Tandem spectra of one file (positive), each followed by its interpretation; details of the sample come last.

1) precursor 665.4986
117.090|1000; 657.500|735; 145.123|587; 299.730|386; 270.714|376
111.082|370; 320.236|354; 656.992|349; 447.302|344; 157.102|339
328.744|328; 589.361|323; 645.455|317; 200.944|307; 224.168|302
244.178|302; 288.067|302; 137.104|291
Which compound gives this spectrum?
Low-mass fragments fit 157.102 C12H13+, 111.082 C7H11O+. No formula scored well. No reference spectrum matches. tR 492 s.

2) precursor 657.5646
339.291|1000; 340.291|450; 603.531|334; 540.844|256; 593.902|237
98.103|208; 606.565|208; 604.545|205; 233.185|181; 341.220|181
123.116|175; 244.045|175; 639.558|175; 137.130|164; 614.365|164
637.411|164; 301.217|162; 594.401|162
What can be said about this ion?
Tentative composition C39H77O7+. Some main peaks are unassigned, so the spectrum may be mixed. tR 547 s.

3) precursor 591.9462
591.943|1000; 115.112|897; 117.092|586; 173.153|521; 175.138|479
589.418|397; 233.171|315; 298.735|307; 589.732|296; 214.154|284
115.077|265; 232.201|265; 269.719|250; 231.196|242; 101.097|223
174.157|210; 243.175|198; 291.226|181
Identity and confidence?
Low-mass fragments fit 117.092 C6H13O2+, 115.077 C6H11O2+, 101.097 C6H13O+. No formula scored well. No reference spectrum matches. tR 551 s.

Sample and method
Organism: Homo sapiens
Instrument: maXis
Run details: treatment: common beauty products applied; method: C18 positive ESI, maXis Q-TOF; clinical group: healthy; material: skin swab, Arm; time: week 5.5
Title: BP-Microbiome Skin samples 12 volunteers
